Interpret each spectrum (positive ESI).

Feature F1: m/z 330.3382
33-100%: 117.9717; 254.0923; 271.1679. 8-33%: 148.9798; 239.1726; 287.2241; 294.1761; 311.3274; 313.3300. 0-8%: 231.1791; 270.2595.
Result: Best ion formula, uncertain: C20H44NO2+. Some main peaks are unassigned, so the spectrum may be mixed. tR 15.6 min.

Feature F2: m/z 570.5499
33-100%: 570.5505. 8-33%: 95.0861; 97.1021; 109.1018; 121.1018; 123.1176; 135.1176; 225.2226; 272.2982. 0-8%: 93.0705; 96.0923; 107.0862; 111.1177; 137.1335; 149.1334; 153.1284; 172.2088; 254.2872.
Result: Low-mass fragments fit 135.1176 C10H15+, 109.1018 C8H13+, 95.0861 C7H11+. tR 15.6 min.

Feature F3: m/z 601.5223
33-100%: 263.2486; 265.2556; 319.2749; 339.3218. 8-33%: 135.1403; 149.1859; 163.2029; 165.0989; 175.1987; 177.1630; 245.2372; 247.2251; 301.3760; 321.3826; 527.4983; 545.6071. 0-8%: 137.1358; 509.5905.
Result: Best ion formula, uncertain: C39H69O4+. A better scan would help confirm this. Some main peaks are unassigned, so the spectrum may be mixed. tR 15.7 min.

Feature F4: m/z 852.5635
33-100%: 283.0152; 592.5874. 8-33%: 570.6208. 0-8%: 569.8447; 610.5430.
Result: Best ion formula, uncertain: C43H83NO13P+. A better scan would help confirm this. tR 15.7 min.

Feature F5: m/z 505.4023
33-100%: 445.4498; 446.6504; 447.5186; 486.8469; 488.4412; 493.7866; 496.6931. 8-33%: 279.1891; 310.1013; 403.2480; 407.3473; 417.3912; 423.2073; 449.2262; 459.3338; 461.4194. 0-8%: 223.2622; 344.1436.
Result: Best ion formula, uncertain: C30H53N2O4+. A better scan would help confirm this. Some main peaks are unassigned, so the spectrum may be mixed. tR 15.8 min.

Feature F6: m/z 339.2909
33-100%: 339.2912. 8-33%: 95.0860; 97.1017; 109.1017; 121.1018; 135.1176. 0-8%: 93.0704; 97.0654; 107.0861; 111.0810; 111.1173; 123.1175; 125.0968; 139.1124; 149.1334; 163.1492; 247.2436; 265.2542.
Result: C21H39O3+; most likely C21H40O4 as [M+H-H2O]+. No structure assigned. tR 15.8 min.

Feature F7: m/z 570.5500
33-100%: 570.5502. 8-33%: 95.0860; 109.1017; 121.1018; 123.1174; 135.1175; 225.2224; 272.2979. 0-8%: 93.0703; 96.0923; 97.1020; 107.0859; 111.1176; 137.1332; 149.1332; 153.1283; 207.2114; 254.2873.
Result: Low-mass fragments fit 135.1175 C10H15+, 109.1017 C8H13+, 95.0860 C7H11+. tR 15.8 min.

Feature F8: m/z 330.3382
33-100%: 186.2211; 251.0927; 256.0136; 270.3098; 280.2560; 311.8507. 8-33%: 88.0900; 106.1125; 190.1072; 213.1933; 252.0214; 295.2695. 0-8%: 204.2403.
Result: Best ion formula, uncertain: C20H44NO2+. Some main peaks are unassigned, so the spectrum may be mixed. tR 15.8 min.

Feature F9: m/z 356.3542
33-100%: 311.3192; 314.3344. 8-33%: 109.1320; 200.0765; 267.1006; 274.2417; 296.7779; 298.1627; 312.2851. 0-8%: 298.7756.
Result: Ion formula C22H46NO2+; adduct and structure open. Some main peaks are unassigned, so the spectrum may be mixed. tR 15.9 min.

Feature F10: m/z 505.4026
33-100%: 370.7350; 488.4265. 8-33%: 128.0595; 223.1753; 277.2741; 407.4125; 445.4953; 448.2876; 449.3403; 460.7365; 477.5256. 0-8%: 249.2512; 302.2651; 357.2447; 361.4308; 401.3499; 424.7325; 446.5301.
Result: Precursor loses C4H8 to 449.3403. Best ion formula, uncertain: C30H53N2O4+. A better scan would help confirm this. Some main peaks are unassigned, so the spectrum may be mixed. tR 15.9 min.

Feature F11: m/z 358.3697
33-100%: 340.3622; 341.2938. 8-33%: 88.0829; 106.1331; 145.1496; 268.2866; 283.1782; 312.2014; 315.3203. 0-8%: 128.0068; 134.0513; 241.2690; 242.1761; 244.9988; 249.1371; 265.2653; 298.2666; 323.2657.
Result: Best ion formula, uncertain: C22H48NO2+. tR 15.9 min.

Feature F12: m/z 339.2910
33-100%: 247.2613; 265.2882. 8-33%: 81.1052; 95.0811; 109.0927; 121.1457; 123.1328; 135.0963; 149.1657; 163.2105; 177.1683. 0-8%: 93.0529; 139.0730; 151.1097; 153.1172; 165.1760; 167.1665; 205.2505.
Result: Best ion formula, uncertain: C21H39O3+. A better scan would help confirm this. Some main peaks are unassigned, so the spectrum may be mixed. tR 15.9 min.

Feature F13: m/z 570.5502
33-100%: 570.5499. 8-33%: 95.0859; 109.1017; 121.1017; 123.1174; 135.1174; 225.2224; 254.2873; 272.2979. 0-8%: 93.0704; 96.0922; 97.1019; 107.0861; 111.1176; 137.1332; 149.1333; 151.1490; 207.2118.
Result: Low-mass fragments fit 121.1017 C9H13+, 109.1017 C8H13+, 95.0859 C7H11+. tR 16.0 min.

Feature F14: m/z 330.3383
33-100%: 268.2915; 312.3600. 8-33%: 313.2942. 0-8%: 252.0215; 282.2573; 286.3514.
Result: Best ion formula, uncertain: C20H44NO2+. Some main peaks are unassigned, so the spectrum may be mixed. tR 16.0 min.

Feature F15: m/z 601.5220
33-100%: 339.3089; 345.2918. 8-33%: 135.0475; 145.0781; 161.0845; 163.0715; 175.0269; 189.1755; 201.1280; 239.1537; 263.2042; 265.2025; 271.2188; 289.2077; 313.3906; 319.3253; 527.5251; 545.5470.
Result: Best ion formula, uncertain: C39H69O4+. A better scan would help confirm this. Some main peaks are unassigned, so the spectrum may be mixed. tR 16.0 min.

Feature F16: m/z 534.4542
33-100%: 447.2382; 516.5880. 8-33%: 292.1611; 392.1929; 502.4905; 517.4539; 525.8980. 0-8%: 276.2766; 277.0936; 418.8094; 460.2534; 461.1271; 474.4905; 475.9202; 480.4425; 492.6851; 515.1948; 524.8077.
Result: Best ion formula, uncertain: C33H60NO4+. A better scan would help confirm this. Some main peaks are unassigned, so the spectrum may be mixed. tR 16.0 min.

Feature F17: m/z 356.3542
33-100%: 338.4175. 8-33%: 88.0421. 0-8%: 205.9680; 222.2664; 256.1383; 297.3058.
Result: Best ion formula, uncertain: C22H46NO2+. Some main peaks are unassigned, so the spectrum may be mixed. tR 16.0 min.

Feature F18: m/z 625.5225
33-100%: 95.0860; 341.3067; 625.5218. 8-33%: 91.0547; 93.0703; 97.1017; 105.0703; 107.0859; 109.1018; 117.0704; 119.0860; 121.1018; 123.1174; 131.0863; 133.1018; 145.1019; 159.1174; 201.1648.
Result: Best ion formula, uncertain: C41H69O4+. tR 16.0 min.

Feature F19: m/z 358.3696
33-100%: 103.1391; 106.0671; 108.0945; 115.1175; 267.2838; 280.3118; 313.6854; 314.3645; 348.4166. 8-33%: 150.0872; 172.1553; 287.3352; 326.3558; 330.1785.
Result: Best ion formula, uncertain: C22H48NO2+. tR 16.1 min.

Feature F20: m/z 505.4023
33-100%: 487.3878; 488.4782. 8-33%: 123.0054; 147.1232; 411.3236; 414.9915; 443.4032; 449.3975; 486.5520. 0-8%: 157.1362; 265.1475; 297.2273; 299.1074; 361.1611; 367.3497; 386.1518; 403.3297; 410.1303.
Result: Best ion formula, uncertain: C30H53N2O4+. A better scan would help confirm this. tR 16.1 min.

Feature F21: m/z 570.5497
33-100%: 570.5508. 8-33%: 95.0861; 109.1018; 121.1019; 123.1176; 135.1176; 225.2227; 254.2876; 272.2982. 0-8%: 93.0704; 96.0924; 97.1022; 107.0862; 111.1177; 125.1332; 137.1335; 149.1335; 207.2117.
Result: Low-mass fragments fit 121.1019 C9H13+, 109.1018 C8H13+, 95.0861 C7H11+. tR 16.1 min.

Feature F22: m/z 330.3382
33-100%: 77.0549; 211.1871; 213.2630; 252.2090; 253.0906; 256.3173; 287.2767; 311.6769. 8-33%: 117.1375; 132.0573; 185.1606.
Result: C20H44NO2+; most likely C20H40O2 as [M+NH4]+. No structure assigned. Some main peaks are unassigned, so the spectrum may be mixed. tR 16.2 min.

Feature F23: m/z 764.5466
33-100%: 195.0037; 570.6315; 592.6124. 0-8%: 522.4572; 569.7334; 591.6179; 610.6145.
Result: Best ion formula, uncertain: C40H79NO10P+. A better scan would help confirm this. Some main peaks are unassigned, so the spectrum may be mixed. tR 16.2 min.

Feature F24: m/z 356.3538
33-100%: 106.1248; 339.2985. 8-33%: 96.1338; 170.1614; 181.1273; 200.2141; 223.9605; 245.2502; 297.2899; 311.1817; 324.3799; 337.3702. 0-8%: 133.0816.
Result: Ion formula C22H46NO2+; adduct and structure open. Some main peaks are unassigned, so the spectrum may be mixed. tR 16.2 min.

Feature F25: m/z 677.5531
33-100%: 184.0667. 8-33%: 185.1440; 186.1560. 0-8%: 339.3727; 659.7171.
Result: Best ion formula, uncertain: C45H73O4+. A better scan would help confirm this. Some main peaks are unassigned, so the spectrum may be mixed. tR 16.2 min.

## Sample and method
Species: Homo sapiens
Acquired on: LTQ Orbitrap Velos
Run details: strain: HEK293T; material: cells; time: 48 h
Data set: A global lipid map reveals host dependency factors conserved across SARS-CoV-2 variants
